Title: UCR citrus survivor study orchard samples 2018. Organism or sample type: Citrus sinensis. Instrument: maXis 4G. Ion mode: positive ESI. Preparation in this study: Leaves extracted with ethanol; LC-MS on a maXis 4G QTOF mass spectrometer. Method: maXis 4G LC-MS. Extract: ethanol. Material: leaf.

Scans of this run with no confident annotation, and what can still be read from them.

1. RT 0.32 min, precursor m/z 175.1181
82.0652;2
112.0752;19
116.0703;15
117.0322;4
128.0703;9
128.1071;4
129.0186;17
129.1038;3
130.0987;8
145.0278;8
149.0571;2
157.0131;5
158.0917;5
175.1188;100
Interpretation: Neutral losses: NH3 to 158.0917. By mass alone: 158.0917 C6H12N3O2+, 128.0703 C6H10NO2+, 116.0703 C5H10NO2+. No confident formula. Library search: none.

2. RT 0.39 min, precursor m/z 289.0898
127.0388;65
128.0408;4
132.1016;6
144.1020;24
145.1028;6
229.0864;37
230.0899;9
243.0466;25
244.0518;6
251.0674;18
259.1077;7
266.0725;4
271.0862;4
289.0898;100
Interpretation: Ion formula C10H18NaO8+; adduct and structure open. A better scan would help confirm this.

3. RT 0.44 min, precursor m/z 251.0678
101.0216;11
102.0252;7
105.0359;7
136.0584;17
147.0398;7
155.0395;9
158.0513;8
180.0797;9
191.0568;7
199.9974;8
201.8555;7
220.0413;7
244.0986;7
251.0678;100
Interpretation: No confident formula. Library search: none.

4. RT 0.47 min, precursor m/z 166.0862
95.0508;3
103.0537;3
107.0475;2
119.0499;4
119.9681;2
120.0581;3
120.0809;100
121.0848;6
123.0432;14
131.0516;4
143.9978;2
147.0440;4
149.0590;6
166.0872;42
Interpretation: C9H12NO2+; most likely C9H11NO2 as [M+H]+. No structure assigned. A better scan would help confirm this.
Peaks: m/z 119.0499 C8H7O+ loss of CH5NO; m/z 120.0809 C8H10N+ loss of CH2O2; m/z 123.0432 C7H7O2+ loss of C2H5N; m/z 149.0590 C9H9O2+ loss of NH3; m/z 166.0872 precursor
Possible structures (probability): 0.09 Cinnamic acid, O=C(O)C=Cc1ccccc1 as [M+NH4]+; 0.06 Phenylalanine, NC(Cc1ccccc1)C(=O)O as [M+H]+; 0.85 something else

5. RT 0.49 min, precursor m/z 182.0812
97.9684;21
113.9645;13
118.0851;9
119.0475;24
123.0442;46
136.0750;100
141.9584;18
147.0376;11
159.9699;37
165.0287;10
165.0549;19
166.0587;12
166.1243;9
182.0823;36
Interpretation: C9H12NO3+; most likely C9H11NO3 as [M+H]+. No structure assigned.
Peaks: m/z 123.0442 C7H7O2+ loss of C2H5NO; m/z 136.0750 C8H10NO+ loss of CH2O2; m/z 165.0549 C9H9O3+ loss of NH3; m/z 182.0823 precursor
Possible structures for C9H11NO3 [M+H]+ (probability): 0.26 o-Tyrosine, NC(Cc1ccccc1O)C(=O)O; 0.20 Tyrosine, NC(Cc1ccc(O)cc1)C(=O)O; 0.04 3-Hydroxyphenylalanine, NC(Cc1cccc(O)c1)C(=O)O; 0.50 something else

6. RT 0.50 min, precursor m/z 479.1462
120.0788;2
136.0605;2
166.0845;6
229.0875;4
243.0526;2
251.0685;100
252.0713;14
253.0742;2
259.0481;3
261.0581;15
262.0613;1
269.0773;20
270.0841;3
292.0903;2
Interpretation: Ion formula C28H24NaO6+; adduct and structure open. A better scan would help confirm this.
Peaks: m/z 251.0685 C14H12NaO3+; m/z 269.0773 C14H14NaO4+

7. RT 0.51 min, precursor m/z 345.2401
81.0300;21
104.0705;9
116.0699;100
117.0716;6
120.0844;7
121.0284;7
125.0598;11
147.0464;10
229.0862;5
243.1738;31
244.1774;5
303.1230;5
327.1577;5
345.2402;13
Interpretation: Best ion formula, uncertain: C20H34NaO3+. A better scan would help confirm this. Much of the strong signal is not assigned to this ion.

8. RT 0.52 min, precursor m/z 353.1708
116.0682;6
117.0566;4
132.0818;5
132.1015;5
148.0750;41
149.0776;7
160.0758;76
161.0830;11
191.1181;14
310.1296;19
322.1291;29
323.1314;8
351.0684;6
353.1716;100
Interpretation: [M+H]+ of C17H24N2O6; a weak lead is CNCCc1c[nH]c2ccc(OC3OC(CO)C(O)C(O)C3O)cc12 or something close to it.
Peaks: m/z 132.1015 C6H14NO2+; m/z 148.0750 C9H10NO+; m/z 160.0758 C10H10NO+; m/z 161.0830 C10H11NO+•; m/z 191.1181 C11H15N2O+; m/z 310.1296 C15H20NO6+ loss of C2H5N; m/z 322.1291 C16H20NO6+ loss of CH5N; m/z 353.1716 precursor
Possible structures for C17H24N2O6 [M+H]+ (probability): 0.61 CNCCc1c[nH]c2ccc(OC3OC(CO)C(O)C(O)C3O)cc12; 0.03 CNCCc1c[nH]c2cc(OC3OC(CO)C(O)C(O)C3O)ccc12 (in silico); 0.36 something else

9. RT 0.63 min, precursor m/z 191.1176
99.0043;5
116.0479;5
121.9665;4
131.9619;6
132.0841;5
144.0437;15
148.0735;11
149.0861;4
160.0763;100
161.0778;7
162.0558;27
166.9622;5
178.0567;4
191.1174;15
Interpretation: C11H15N2O+; most likely C11H14N2O as [M+H]+. No structure assigned. Likely class: Indoles and derivatives.
Peaks: m/z 160.0763 C10H10NO+ loss of CH5N; m/z 191.1174 precursor
Possible structures for C11H14N2O [M+H]+ (probability): 0.25 N-Methylserotonin, CNCCc1c[nH]c2ccc(O)cc12; 0.20 Norpsilocin, CNCCc1c[nH]c2cccc(O)c12; 0.09 alline, CN1CCC2(O)c3ccccc3NC12; 0.46 something else

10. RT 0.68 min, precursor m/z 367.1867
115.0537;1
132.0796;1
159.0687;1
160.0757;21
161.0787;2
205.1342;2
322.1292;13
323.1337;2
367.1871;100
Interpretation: [M+H]+ of C18H26N2O6; a weak lead is CN(C)CCc1c[nH]c2ccc(OC3OC(CO)C(O)C(O)C3O)cc12 or something close to it.
Peaks: m/z 160.0757 C10H10NO+; m/z 205.1342 C12H17N2O+; m/z 322.1292 C16H20NO6+ loss of C2H7N; m/z 367.1871 precursor
Possible structures for C18H26N2O6 [M+H]+ (probability): 0.54 CN(C)CCc1c[nH]c2ccc(OC3OC(CO)C(O)C(O)C3O)cc12; 0.18 CN(C)CCc1c[nH]c2cc(OC3OC(CO)C(O)C(O)C3O)ccc12; 0.28 something else

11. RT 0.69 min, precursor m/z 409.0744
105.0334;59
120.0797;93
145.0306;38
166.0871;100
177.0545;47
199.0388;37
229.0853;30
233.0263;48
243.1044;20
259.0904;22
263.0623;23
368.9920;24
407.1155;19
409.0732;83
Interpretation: No confident formula. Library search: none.

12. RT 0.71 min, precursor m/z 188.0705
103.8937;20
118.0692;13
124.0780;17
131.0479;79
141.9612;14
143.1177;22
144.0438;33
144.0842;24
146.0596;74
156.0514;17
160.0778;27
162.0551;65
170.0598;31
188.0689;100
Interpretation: Neutral losses: H2O to 170.0598, C2H2O to 146.0596. No confident formula. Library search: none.

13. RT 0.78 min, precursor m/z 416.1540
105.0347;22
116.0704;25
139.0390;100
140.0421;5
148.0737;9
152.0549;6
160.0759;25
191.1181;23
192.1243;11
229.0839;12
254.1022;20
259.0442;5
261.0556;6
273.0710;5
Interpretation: By mass alone: 139.0390 C7H7O3+, 116.0704 C5H10NO2+. No confident formula. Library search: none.

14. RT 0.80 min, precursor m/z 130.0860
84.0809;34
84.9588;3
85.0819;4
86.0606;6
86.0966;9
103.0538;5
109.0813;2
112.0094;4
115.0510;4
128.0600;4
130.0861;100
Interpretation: C6H12NO2+; most likely C6H11NO2 as [M+H]+. No structure assigned. A better scan would help confirm this.
Peaks: m/z 84.0809 C5H10N+ loss of CH2O2; m/z 86.0606 C4H8NO+ loss of C2H4O; m/z 86.0966 C5H12N+ loss of CO2; m/z 130.0861 precursor
Possible structures for C6H11NO2 [M+H]+ (probability): 0.47 cycloleucine, NC1(C(=O)O)CCCC1; 0.53 something else

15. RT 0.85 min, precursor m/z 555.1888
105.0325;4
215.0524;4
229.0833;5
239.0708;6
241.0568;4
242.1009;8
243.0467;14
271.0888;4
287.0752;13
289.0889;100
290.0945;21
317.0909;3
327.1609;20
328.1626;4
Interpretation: Best ion formula, uncertain: C20H36NaO16+. A better scan would help confirm this.
Peaks: m/z 215.0524 C7H12NaO6+; m/z 239.0708 C15H11O3+; m/z 243.0467 C8H12NaO7+; m/z 287.0752 C12H15O8+; m/z 289.0889 C10H18NaO8+

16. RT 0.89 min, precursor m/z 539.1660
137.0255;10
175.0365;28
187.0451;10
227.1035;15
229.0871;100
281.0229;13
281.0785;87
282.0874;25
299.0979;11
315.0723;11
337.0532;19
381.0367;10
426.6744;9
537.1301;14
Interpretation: Ion formula C30H28NaO8+; adduct and structure open. A better scan would help confirm this.
Peaks: m/z 175.0365 C8H8NaO3+; m/z 187.0451 C4H11O8+; m/z 227.1035 C13H16NaO2+; m/z 281.0785 C15H14NaO4+; m/z 282.0874 C17H14O4+•

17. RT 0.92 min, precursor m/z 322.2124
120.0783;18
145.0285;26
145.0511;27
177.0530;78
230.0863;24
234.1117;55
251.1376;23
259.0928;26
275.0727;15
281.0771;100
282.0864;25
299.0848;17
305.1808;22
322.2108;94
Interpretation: Best ion formula, uncertain: C17H28N3O3+.

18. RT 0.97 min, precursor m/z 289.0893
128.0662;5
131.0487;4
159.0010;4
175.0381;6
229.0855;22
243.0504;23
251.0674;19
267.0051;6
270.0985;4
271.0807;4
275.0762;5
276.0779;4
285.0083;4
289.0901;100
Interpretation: No confident formula. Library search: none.

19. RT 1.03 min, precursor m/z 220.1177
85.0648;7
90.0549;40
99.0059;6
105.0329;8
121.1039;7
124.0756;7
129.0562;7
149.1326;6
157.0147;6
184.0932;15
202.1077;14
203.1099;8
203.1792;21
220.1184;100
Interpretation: [M+H]+ of C9H17NO5; best candidate, uncertain: pantothenic acid, CC(C)(CO)C(O)C(=O)NCCC(=O)O.

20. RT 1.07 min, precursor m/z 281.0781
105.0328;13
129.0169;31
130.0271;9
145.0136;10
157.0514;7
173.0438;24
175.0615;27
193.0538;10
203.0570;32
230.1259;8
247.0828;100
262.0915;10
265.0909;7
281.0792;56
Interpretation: Best ion formula, uncertain: C15H14NaO4+. A better scan would help confirm this. Much of the strong signal is not assigned to this ion.

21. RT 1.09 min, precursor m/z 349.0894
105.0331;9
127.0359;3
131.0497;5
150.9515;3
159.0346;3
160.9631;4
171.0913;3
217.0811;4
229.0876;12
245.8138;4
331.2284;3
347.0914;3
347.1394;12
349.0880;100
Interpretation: By mass alone: 171.0913 C11H11N2+. No confident formula. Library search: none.

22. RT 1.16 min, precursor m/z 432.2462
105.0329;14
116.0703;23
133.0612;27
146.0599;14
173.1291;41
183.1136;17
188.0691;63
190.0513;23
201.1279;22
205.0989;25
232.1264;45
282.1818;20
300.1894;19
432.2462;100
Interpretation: Best ion formula, uncertain: C18H34N5O7+. This spectrum alone may not be enough to confirm it.
Peaks: m/z 105.0329 C7H5O+; m/z 116.0703 C5H10NO2+; m/z 133.0612 C4H9N2O3+; m/z 146.0599 C9H8NO+; m/z 173.1291 C8H17N2O2+; m/z 183.1136 C9H15N2O2+; m/z 188.0691 C9H8N4O+•; m/z 201.1279 C14H17O+; m/z 282.1818 C14H24N3O3+; m/z 432.2462 precursor

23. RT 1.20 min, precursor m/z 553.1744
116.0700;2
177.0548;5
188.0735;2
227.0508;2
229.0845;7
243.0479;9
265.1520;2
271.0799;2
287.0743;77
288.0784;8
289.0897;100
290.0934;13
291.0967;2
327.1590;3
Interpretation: Best ion formula, uncertain: C20H34NaO16+.
Peaks: m/z 177.0548 C10H9O3+; m/z 243.0479 C8H12NaO7+; m/z 287.0743 C10H16NaO8+; m/z 289.0897 C10H18NaO8+

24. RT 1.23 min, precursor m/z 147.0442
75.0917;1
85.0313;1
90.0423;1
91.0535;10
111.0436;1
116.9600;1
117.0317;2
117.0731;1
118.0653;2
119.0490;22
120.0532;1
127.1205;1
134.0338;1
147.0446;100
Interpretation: Ion formula C9H7O2+; adduct and structure open. A better scan would help confirm this.
Peaks: m/z 91.0535 C7H7+ loss of C2O2; m/z 119.0490 C8H7O+ loss of CO; m/z 147.0446 precursor

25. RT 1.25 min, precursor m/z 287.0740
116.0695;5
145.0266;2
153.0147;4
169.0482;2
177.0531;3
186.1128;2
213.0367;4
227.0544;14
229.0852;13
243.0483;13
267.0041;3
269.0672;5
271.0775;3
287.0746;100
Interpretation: Best ion formula, uncertain: C10H16NaO8+.

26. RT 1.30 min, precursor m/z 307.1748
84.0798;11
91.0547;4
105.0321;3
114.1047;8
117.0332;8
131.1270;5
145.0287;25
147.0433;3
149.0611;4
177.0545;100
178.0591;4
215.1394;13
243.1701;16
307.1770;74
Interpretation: [M+H]+ of C15H22N4O3, probably Feruloyl agmatine, COc1cc(C=CC(=O)NCCCCNC(=N)N)ccc1O. Likely class: Cinnamic acids and derivatives.
Peaks: m/z 84.0798 C5H10N+; m/z 117.0332 C8H5O+; m/z 145.0287 C9H5O2+; m/z 177.0545 C10H9O3+ feruloyl acylium; m/z 215.1394 C10H19N2O3+ loss of C5H4N2; m/z 307.1770 precursor
Possible structures for C15H22N4O3 [M+H]+ (probability): 0.74 Feruloyl agmatine, COc1cc(C=CC(=O)NCCCCNC(=N)N)ccc1O; 0.26 something else

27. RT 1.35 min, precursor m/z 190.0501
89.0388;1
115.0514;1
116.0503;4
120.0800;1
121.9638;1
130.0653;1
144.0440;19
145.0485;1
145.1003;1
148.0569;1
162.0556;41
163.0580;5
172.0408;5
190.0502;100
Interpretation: [M+H]+ of C10H7NO3; best candidate, uncertain: Kynurenic acid, O=C(O)c1cc(=O)c2ccccc2[nH]1. A better scan would help confirm this.
Peaks: m/z 116.0503 C8H6N+ loss of C2H2O3; m/z 144.0440 C9H6NO+ loss of CH2O2; m/z 162.0556 C9H8NO2+ loss of CO; m/z 190.0502 precursor
Possible structures for C10H7NO3 [M+H]+ (probability): 0.54 Kynurenic acid, O=C(O)c1cc(=O)c2ccccc2[nH]1; 0.10 8-hydroxy-2-quinolinecarboxylic acid, O=C(O)c1ccc2cccc(O)c2n1; 0.36 something else

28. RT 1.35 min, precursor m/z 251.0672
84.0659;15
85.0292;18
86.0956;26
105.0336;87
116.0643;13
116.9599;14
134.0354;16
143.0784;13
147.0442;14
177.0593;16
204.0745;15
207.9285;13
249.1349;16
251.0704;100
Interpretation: No confident formula. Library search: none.

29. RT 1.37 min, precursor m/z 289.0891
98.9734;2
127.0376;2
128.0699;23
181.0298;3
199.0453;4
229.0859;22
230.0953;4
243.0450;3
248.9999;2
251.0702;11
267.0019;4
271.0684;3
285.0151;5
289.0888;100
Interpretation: No confident formula. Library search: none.
